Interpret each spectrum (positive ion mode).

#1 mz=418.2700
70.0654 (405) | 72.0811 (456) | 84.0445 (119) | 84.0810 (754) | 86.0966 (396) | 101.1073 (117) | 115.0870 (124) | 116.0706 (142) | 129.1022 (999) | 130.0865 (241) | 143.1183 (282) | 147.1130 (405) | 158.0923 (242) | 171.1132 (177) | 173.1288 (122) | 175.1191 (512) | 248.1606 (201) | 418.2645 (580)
By mass alone: 173.1288 C8H17N2O2+, 171.1132 C8H15N2O2+, 158.0923 C6H12N3O2+, 147.1130 C6H15N2O2+, 143.1183 C7H15N2O+, 130.0865 C6H12NO2+, 129.1022 C6H13N2O+, 116.0706 C5H10NO2+, 115.0870 C5H11N2O+, 101.1073 C5H13N2+, 86.0966 C5H12N+, 84.0810 C5H10N+, 84.0445 C4H6NO+, 72.0811 C4H10N+, 70.0654 C4H8N+. Often a marker: 86.0966 (leucine or isoleucine immonium), 84.0810 (lysine or pipecolate immonium), 70.0654 (proline immonium); isomers are possible. tR 0.3 min.

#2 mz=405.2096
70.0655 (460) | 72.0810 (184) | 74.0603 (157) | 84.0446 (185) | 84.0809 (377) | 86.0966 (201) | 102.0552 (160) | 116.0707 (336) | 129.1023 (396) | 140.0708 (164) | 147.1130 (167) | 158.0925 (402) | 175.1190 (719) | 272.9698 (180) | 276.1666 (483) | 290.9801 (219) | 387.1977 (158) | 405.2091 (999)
Ion C15H29N6O7+, likely [M+H]+ of C15H28N6O7; structure open. Likely class: Polypeptides. A better scan would help confirm this. tR 0.3 min.
Possible structures for C15H28N6O7 [M+H]+ (probability): Thr-Glu-Arg, CC(O)C(N)C(=O)NC(CCC(=O)O)C(=O)NC(CCCN=C(N)N)C(=O)O 0.36; other 0.64
Peaks: 70.0655 C4H8N+; 72.0810 C4H10N+; 74.0603 C3H8NO+; 84.0446 C4H6NO+; 84.0809 C5H10N+; 86.0966 C5H12N+; 102.0552 C4H8NO2+; 116.0707 C5H10NO2+; 129.1023 C6H13N2O+; 140.0708 C7H10NO2+; 147.1130 C6H15N2O2+; 158.0925 C6H12N3O2+; 175.1190 C6H15N4O2+; 276.1666 C10H22N5O4+; 387.1977 C15H27N6O6+; 405.2091 C15H29N6O7+ (precursor)

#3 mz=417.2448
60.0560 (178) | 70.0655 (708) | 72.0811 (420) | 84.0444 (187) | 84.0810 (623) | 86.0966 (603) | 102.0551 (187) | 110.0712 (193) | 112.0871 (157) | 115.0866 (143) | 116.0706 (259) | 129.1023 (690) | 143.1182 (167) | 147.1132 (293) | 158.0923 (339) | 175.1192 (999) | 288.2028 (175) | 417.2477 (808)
Ion C17H33N6O6+, likely [M+H]+ of C17H32N6O6; structure open. Likely class: Polypeptides. tR 0.4 min.
Possible structures for C17H32N6O6 [M+H]+ (probability): glutamylisoleucylarginine, CCC(C)C(NC(=O)C(N)CCC(=O)O)C(=O)NC(CCCN=C(N)N)C(=O)O 0.30; glutamylleucylarginine, CC(C)CC(NC(=O)C(N)CCC(=O)O)C(=O)NC(CCCN=C(N)N)C(=O)O 0.03; other 0.67
Peaks: 70.0655 C4H8N+; 72.0811 C4H10N+; 84.0444 C4H6NO+; 84.0810 C5H10N+; 86.0966 C5H12N+; 102.0551 C4H8NO2+; 110.0712 C5H8N3+; 112.0871 C5H10N3+; 115.0866 C5H11N2O+; 116.0706 C5H10NO2+; 129.1023 C6H13N2O+; 143.1182 C7H15N2O+; 147.1132 C6H15N2O2+; 158.0923 C6H12N3O2+; 175.1192 C6H15N4O2+; 288.2028 C12H26N5O3+; 417.2477 C17H33N6O6+ (precursor)

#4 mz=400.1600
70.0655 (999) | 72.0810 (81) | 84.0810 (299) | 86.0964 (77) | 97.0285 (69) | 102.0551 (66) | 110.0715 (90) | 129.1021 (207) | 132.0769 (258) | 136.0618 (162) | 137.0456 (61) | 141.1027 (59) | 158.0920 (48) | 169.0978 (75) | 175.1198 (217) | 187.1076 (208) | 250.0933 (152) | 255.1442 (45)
Ion formula probably C19H22N5O5+. Another ion of the same compound would help confirm this. tR 0.4 min.
Peaks: 70.0655 C4H8N+; 72.0810 C4H10N+; 84.0810 C5H10N+; 86.0964 C5H12N+; 97.0285 C5H5O2+; 102.0551 C4H8NO2+; 110.0715 C5H8N3+; 129.1021 C6H13N2O+; 132.0769 C4H10N3O2+; 136.0618 C5H6N5+; 137.0456 C5H5N4O+; 141.1027 C7H13N2O+; 158.0920 C6H12N3O2+; 169.0978 C8H13N2O2+; 175.1198 C6H15N4O2+; 187.1076 C8H15N2O3+; 250.0933 C10H12N5O3+

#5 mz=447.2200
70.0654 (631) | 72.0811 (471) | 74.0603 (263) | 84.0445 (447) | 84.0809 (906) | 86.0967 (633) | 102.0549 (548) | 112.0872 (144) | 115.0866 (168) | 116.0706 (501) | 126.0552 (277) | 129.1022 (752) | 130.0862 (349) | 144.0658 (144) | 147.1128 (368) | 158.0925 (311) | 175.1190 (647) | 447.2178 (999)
By mass alone: 158.0925 C6H12N3O2+, 147.1128 C6H15N2O2+, 144.0658 C6H10NO3+, 130.0862 C6H12NO2+, 129.1022 C6H13N2O+, 126.0552 C6H8NO2+, 116.0706 C5H10NO2+, 115.0866 C5H11N2O+, 112.0872 C5H10N3+, 102.0549 C4H8NO2+, 86.0967 C5H12N+, 84.0809 C5H10N+, 84.0445 C4H6NO+, 74.0603 C3H8NO+, 72.0811 C4H10N+, 70.0654 C4H8N+. Often a marker: 86.0967 (leucine or isoleucine immonium), 84.0809 (lysine or pipecolate immonium), 84.0445 (glutamate or glutamine fragment); isomers are possible. Tentative formulas, best first: C17H31N6O8+ (score 0.41, explains 97%). tR 0.4 min.

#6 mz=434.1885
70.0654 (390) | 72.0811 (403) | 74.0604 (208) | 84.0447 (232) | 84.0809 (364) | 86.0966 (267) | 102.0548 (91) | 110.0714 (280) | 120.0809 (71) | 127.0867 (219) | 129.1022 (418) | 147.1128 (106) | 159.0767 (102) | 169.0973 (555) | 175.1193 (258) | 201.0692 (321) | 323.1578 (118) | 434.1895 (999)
Ion formula probably C16H28N5O9+. Another ion of the same compound would help confirm this. tR 0.4 min.
Peaks: 70.0654 C4H8N+; 72.0811 C4H10N+; 74.0604 C3H8NO+; 84.0447 C4H6NO+; 84.0809 C5H10N+; 86.0966 C5H12N+; 102.0548 C4H8NO2+; 110.0714 C5H8N3+; 120.0809 C8H10N+; 127.0867 C6H11N2O+; 129.1022 C6H13N2O+; 147.1128 C6H15N2O2+; 159.0767 C6H11N2O3+; 169.0973 C8H13N2O2+; 175.1193 C6H15N4O2+; 434.1895 C16H28N5O9+ (precursor)

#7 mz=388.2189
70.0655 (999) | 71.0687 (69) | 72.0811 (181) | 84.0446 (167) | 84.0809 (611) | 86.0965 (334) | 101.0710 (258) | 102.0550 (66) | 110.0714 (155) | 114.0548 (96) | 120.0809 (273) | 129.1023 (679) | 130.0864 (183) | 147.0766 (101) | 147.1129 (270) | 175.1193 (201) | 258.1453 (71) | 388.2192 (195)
[M+H]+ of C16H29N5O6; a weak lead is Leu-Gln-Gln, CC(C)CC(N)C(=O)NC(CCC(N)=O)C(=O)NC(CCC(N)=O)C(=O)O or something close to it. A better scan would help confirm this. tR 0.4 min.
Possible structures for C16H29N5O6 [M+H]+ (probability): Leu-Gln-Gln, CC(C)CC(N)C(=O)NC(CCC(N)=O)C(=O)NC(CCC(N)=O)C(=O)O 0.16; other 0.84
Peaks: 70.0655 C4H8N+; 72.0811 C4H10N+; 84.0446 C4H6NO+; 84.0809 C5H10N+; 86.0965 C5H12N+; 101.0710 C4H9N2O+; 102.0550 C4H8NO2+; 110.0714 C5H8N3+; 114.0548 C5H8NO2+; 120.0809 C8H10N+; 129.1023 C6H13N2O+; 130.0864 C6H12NO2+; 147.0766 C5H11N2O3+; 147.1129 C6H15N2O2+; 175.1193 C6H15N4O2+; 258.1453 C11H20N3O4+; 388.2192 C16H30N5O6+ (precursor)

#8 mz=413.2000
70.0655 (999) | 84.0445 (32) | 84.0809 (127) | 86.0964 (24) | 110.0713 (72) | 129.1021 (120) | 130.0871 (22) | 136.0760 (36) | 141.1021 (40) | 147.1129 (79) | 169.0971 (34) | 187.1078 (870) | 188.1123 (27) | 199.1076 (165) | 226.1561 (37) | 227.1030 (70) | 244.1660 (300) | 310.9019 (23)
By mass alone: 147.1129 C6H15N2O2+, 129.1021 C6H13N2O+, 110.0713 C5H8N3+, 84.0809 C5H10N+, 70.0655 C4H8N+. Often a marker: 70.0655 (proline immonium); isomers are possible. tR 0.4 min.

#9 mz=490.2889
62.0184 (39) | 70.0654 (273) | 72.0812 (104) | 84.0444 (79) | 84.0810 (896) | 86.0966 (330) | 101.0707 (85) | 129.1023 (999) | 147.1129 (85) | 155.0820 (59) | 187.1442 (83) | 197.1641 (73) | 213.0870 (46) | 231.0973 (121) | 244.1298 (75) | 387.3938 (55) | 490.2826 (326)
Ion C21H40N5O8+, likely [M+H]+ of C21H39N5O8; structure open. tR 0.4 min.
Peaks: 70.0654 C4H8N+; 72.0812 C4H10N+; 84.0444 C4H6NO+; 84.0810 C5H10N+; 86.0966 C5H12N+; 101.0707 C4H9N2O+; 129.1023 C6H13N2O+; 147.1129 C6H15N2O2+; 155.0820 C7H11N2O2+; 187.1442 C9H19N2O2+; 197.1641 C11H21N2O+; 213.0870 C9H13N2O4+; 231.0973 C9H15N2O5+; 244.1298 C10H18N3O4+; 490.2826 C21H40N5O8+ (precursor)

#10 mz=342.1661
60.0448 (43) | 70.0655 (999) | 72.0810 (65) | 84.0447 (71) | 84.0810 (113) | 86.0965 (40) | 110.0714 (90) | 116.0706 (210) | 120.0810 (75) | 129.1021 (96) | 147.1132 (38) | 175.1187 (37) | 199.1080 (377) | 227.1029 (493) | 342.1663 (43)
[M+H]+ of C15H23N3O6; probably Pro-Glu-Pro, O=C(O)CCC(NC(=O)C1CCCN1)C(=O)N1CCCC1C(=O)O or a near isomer. Likely class: Polypeptides. tR 0.4 min.
Possible structures for C15H23N3O6 [M+H]+ (probability): Pro-Glu-Pro, O=C(O)CCC(NC(=O)C1CCCN1)C(=O)N1CCCC1C(=O)O 0.72; other 0.28
Peaks: 60.0448 C2H6NO+; 70.0655 C4H8N+; 72.0810 C4H10N+; 84.0447 C4H6NO+; 84.0810 C5H10N+; 86.0965 C5H12N+; 110.0714 C5H8N3+; 116.0706 C5H10NO2+; 120.0810 C8H10N+; 129.1021 C6H13N2O+; 199.1080 C9H15N2O3+; 227.1029 C10H15N2O4+; 342.1663 C15H24N3O6+ (precursor)

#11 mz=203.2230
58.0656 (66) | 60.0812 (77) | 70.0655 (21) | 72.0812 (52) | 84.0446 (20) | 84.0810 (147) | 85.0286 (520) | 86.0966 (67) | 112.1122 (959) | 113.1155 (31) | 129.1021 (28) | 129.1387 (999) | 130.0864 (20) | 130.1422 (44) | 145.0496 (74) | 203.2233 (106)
Spermine, NCCCNCCCCNCCCN; C10H26N4, [M+H]+. No standard was run. Some main peaks are unassigned, so the spectrum may be mixed. tR 0.4 min.

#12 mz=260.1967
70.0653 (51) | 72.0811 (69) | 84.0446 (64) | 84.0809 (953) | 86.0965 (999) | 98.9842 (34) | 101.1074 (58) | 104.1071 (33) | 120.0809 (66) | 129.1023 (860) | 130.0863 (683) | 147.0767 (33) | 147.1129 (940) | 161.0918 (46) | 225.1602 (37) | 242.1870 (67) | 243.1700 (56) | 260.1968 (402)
Ion C12H26N3O3+, likely [M+H]+ of C12H25N3O3; structure open. Likely class: Carboxylic acids and derivatives. tR 0.5 min.
Possible structures for C12H25N3O3 [M+H]+ (probability): isoleucyl-lysine, CCC(C)C(N)C(=O)NC(CCCCN)C(=O)O 0.20; leucyllysine, CC(C)CC(N)C(=O)NC(CCCCN)C(=O)O 0.12; other 0.68
Peaks: 70.0653 C4H8N+; 72.0811 C4H10N+; 84.0446 C4H6NO+; 84.0809 C5H10N+; 86.0965 C5H12N+; 101.1074 C5H13N2+; 120.0809 C8H10N+; 129.1023 C6H13N2O+; 130.0863 C6H12NO2+; 147.1129 C6H15N2O2+; 161.0918 C6H13N2O3+; 242.1870 C12H24N3O2+; 243.1700 C12H23N2O3+; 260.1968 C12H26N3O3+ (precursor)

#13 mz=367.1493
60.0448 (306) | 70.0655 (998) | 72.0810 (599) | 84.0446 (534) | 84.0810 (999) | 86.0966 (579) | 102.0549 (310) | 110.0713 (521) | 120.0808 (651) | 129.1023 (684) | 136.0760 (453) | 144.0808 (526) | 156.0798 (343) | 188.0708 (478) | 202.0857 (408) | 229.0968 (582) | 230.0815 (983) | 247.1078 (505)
Ion C17H23N2O7+, likely [M+H]+ of C17H22N2O7; structure open. tR 0.5 min.
Peaks: 60.0448 C2H6NO+; 70.0655 C4H8N+; 72.0810 C4H10N+; 84.0446 C4H6NO+; 84.0810 C5H10N+; 86.0966 C5H12N+; 102.0549 C4H8NO2+; 120.0808 C8H10N+; 129.1023 C6H13N2O+; 136.0760 C8H10NO+; 144.0808 C10H10N+; 188.0708 C11H10NO2+; 202.0857 C12H12NO2+; 229.0968 C13H13N2O2+; 230.0815 C13H12NO3+; 247.1078 C13H15N2O3+

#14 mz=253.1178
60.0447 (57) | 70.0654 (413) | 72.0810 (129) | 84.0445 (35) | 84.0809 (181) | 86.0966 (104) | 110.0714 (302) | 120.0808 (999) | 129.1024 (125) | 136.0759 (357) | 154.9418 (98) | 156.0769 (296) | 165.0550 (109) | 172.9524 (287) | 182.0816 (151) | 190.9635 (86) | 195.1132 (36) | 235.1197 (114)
Ion C12H17N2O4+, likely [M+H]+ of C12H16N2O4; structure open. tR 0.5 min.
Possible structures for C12H16N2O4 [M+H]+ (probability): CC(N)C(=O)NC(Cc1ccc(O)cc1)C(=O)O 0.52; H-Beta-Ala-Tyr-OH, NCCC(=O)NC(Cc1ccc(O)cc1)C(=O)O 0.05; other 0.43
Peaks: 60.0447 C2H6NO+; 70.0654 C4H8N+; 72.0810 C4H10N+; 84.0809 C5H10N+; 86.0966 C5H12N+; 120.0808 C8H10N+; 129.1024 C6H13N2O+; 136.0759 C8H10NO+; 165.0550 C9H9O3+; 182.0816 C9H12NO3+

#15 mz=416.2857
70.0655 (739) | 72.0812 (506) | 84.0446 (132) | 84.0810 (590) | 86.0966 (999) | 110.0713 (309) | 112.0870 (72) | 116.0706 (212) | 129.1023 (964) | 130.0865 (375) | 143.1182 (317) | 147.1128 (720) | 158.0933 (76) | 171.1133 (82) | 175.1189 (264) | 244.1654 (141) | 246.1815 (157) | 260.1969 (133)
By mass alone: 171.1133 C8H15N2O2+, 147.1128 C6H15N2O2+, 143.1182 C7H15N2O+, 130.0865 C6H12NO2+, 129.1023 C6H13N2O+, 116.0706 C5H10NO2+, 112.0870 C5H10N3+, 110.0713 C5H8N3+, 86.0966 C5H12N+, 84.0810 C5H10N+, 84.0446 C4H6NO+, 72.0812 C4H10N+, 70.0655 C4H8N+. Often a marker: 110.0713 (histidine immonium), 86.0966 (leucine or isoleucine immonium), 84.0810 (lysine or pipecolate immonium); isomers are possible. tR 0.5 min.

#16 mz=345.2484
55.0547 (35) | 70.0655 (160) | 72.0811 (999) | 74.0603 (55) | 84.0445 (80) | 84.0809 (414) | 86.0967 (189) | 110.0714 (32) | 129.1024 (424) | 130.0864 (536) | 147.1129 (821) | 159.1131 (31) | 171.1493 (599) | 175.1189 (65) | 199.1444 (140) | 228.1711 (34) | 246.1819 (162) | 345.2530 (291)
[M+H]+ of C16H32N4O4; a weak lead is valylvalyllysine, CC(C)C(N)C(=O)NC(C(=O)NC(CCCCN)C(=O)O)C(C)C or something close to it. tR 0.5 min.
Possible structures for C16H32N4O4 [M+H]+ (probability): valylvalyllysine, CC(C)C(N)C(=O)NC(C(=O)NC(CCCCN)C(=O)O)C(C)C 0.66; other 0.34
Peaks: 70.0655 C4H8N+; 72.0811 C4H10N+; 74.0603 C3H8NO+; 84.0445 C4H6NO+; 84.0809 C5H10N+; 86.0967 C5H12N+; 129.1024 C6H13N2O+; 130.0864 C6H12NO2+; 147.1129 C6H15N2O2+; 171.1493 C9H19N2O+; 175.1189 C6H15N4O2+; 199.1444 C10H19N2O2+; 246.1819 C11H24N3O3+; 345.2530 C16H33N4O4+ (precursor)

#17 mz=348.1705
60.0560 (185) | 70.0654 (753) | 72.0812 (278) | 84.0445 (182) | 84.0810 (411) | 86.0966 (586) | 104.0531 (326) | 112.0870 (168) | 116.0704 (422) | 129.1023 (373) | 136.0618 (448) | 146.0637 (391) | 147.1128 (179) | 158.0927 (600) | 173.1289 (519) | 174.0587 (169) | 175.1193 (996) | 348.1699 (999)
Ion formula probably C13H26N5O4S+. tR 0.5 min.
Peaks: 70.0654 C4H8N+; 72.0812 C4H10N+; 84.0445 C4H6NO+; 84.0810 C5H10N+; 86.0966 C5H12N+; 104.0531 C4H10NS+; 112.0870 C5H10N3+; 116.0704 C5H10NO2+; 129.1023 C6H13N2O+; 136.0618 C5H6N5+; 146.0637 C6H12NOS+; 147.1128 C6H15N2O2+; 158.0927 C6H12N3O2+; 173.1289 C8H17N2O2+; 174.0587 C7H12NO2S+; 175.1193 C6H15N4O2+; 348.1699 C13H26N5O4S+ (precursor)

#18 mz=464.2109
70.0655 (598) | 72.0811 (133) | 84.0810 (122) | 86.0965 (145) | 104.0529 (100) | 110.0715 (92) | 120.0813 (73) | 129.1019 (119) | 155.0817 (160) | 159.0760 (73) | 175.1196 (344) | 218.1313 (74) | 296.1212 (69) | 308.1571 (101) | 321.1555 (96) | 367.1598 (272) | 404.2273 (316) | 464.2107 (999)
Ion C19H31N5NaO7+, likely [M+Na]+ of C19H31N5O7; structure open. tR 0.5 min.
Possible structures for C19H31N5O7 [M+Na]+ (probability): CC(NC(=O)C1CCCN1C(=O)C(C)NC(=O)C(N)CO)C(=O)N1CCCC1C(=O)O (in silico) 0.08; CC(N)C(=O)NC(CO)C(=O)N1CCCC1C(=O)NC(C)C(=O)N1CCCC1C(=O)O (in silico) 0.05; other 0.87
Peaks: 70.0655 C4H8N+; 72.0811 C4H10N+; 84.0810 C5H10N+; 86.0965 C5H12N+; 110.0715 C5H8N3+; 120.0813 C8H10N+; 129.1019 C6H13N2O+; 155.0817 C7H11N2O2+; 159.0760 C6H11N2O3+; 175.1196 C6H15N4O2+; 218.1313 C14H18O2+•; 308.1571 C10H22N5O6+; 321.1555 C15H21N4O4+; 367.1598 C14H24N4NaO6+; 464.2107 C19H31N5NaO7+ (precursor)

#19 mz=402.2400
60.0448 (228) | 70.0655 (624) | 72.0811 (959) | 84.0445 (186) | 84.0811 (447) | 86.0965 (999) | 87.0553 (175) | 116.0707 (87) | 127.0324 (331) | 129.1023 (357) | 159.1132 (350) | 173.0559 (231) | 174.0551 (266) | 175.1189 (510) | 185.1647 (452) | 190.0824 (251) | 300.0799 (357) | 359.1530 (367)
By mass alone: 173.0559 C6H9N2O4+, 159.1132 C7H15N2O2+, 129.1023 C6H13N2O+, 116.0707 C5H10NO2+, 87.0553 C3H7N2O+, 86.0965 C5H12N+, 84.0811 C5H10N+, 84.0445 C4H6NO+, 72.0811 C4H10N+, 70.0655 C4H8N+, 60.0448 C2H6NO+. Often a marker: 86.0965 (leucine or isoleucine immonium), 84.0811 (lysine or pipecolate immonium), 84.0445 (glutamate or glutamine fragment); isomers are possible. tR 0.5 min.

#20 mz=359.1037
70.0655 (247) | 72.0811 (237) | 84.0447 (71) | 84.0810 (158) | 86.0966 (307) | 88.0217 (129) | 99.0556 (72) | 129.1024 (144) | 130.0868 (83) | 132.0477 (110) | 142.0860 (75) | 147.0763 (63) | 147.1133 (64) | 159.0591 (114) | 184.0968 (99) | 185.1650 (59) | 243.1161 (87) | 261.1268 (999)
[M+H]+ of C11H23N2O7PS; best candidate, uncertain: Phosphopantetheine, CC(C)(COP(=O)(O)O)C(O)C(=O)NCCC(=O)NCCS. tR 0.5 min.
Possible structures for C11H23N2O7PS [M+H]+ (probability): Phosphopantetheine, CC(C)(COP(=O)(O)O)C(O)C(=O)NCCC(=O)NCCS 0.68; 4'-Phosphopantetheine, CC(C)(COO[PH](=O)O)C(O)C(=O)NCCC(=O)NCCS 0.06; CC(C)(CO)C(OP(=O)(O)O)C(=O)NCCC(=O)NCCS 0.04; other 0.22
Peaks: 70.0655 C4H8N+; 72.0811 C4H10N+; 84.0447 C4H6NO+; 84.0810 C5H10N+; 86.0966 C5H12N+; 88.0217 C3H6NS+; 99.0556 C4H7N2O+; 129.1024 C6H13N2O+; 130.0868 C6H12NO2+; 132.0477 C5H10NOS+; 142.0860 C7H12NO2+; 147.0763 C5H11N2O3+; 147.1133 C6H15N2O2+; 159.0591 C6H11N2OS+; 184.0968 C9H14NO3+; 185.1650 C10H21N2O+; 261.1268 C11H21N2O3S+

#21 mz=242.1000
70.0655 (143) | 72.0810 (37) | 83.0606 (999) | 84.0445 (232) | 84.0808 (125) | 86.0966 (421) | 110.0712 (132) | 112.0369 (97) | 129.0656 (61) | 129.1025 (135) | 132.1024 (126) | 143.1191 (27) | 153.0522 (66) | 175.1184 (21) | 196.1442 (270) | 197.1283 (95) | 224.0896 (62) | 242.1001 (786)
Composition C9H17NNaO5+; not identified further. tR 0.5 min.

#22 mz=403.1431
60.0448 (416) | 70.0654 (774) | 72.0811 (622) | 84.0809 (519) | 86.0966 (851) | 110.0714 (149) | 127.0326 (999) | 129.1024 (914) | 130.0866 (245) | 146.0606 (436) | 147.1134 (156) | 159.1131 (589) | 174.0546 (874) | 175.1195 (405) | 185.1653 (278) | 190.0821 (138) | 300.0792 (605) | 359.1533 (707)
Losses from the precursor: CO2 to 359.1533. Tentative formulas, best first: C19H23N4O4S+ (score 0.59, explains 94%). If right, neutral C19H22N4O4S, [M+H]+. Under C19H23N4O4S+: peaks explained: 359.1533 C18H23N4O2S+, 190.0821 C6H12N3O4+, 175.1195 C6H15N4O2+, 174.0546 C10H8NO2+, 159.1131 C7H15N2O2+, 147.1134 C6H15N2O2+, 146.0606 C9H8NO+, 130.0866 C6H12NO2+, 129.1024 C6H13N2O+, 127.0326 C5H7N2S+, 110.0714 C5H8N3+, 86.0966 C5H12N+, 84.0809 C5H10N+, 72.0811 C4H10N+, 70.0654 C4H8N+, 60.0448 C2H6NO+. tR 0.5 min.

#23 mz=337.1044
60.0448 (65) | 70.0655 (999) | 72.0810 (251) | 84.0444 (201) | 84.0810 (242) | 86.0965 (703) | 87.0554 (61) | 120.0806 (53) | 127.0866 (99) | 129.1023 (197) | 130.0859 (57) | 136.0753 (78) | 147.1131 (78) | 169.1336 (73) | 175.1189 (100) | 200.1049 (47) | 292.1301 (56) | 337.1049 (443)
By mass alone: 129.1023 C6H13N2O+, 127.0866 C6H11N2O+, 120.0806 C8H10N+, 87.0554 C3H7N2O+, 86.0965 C5H12N+, 84.0810 C5H10N+, 84.0444 C4H6NO+, 72.0810 C4H10N+, 70.0655 C4H8N+, 60.0448 C2H6NO+. Often a marker: 86.0965 (leucine or isoleucine immonium), 84.0810 (lysine or pipecolate immonium), 84.0444 (glutamate or glutamine fragment); isomers are possible. tR 0.6 min.

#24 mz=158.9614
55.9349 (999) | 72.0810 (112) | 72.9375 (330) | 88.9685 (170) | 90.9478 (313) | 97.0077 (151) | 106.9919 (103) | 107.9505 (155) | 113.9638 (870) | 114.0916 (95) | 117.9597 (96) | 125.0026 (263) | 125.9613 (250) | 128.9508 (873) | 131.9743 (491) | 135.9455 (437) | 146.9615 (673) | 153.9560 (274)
Reads as inorganic or metal-containing ion. tR 0.6 min.

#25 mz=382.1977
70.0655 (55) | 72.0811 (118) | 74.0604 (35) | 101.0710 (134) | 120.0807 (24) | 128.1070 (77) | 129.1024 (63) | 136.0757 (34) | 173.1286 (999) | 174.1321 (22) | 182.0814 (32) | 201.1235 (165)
[M+H]+ of C18H27N3O6; a weak lead is Thr-Val-Tyr, CC(C)C(NC(=O)C(N)C(C)O)C(=O)NC(Cc1ccc(O)cc1)C(=O)O or something close to it. tR 0.9 min.
Possible structures for C18H27N3O6 [M+H]+ (probability): Thr-Val-Tyr, CC(C)C(NC(=O)C(N)C(C)O)C(=O)NC(Cc1ccc(O)cc1)C(=O)O 0.20; Val-Thr-Tyr, CC(C)C(N)C(=O)NC(C(=O)NC(Cc1ccc(O)cc1)C(=O)O)C(C)O 0.05; Ser-Ile-Tyr, CCC(C)C(NC(=O)C(N)CO)C(=O)NC(Cc1ccc(O)cc1)C(=O)O 0.05; other 0.70
Peaks: 70.0655 C4H8N+; 72.0811 C4H10N+; 101.0710 C4H9N2O+; 128.1070 C7H14NO+; 129.1024 C6H13N2O+; 173.1286 C8H17N2O2+; 201.1235 C9H17N2O3+

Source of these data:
Source: Mus musculus
Instrument: Q Exactive
Method: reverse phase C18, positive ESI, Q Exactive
Extract: methanol-water (1:1)
Data set: ABX 3D Mouse Plates 1-16
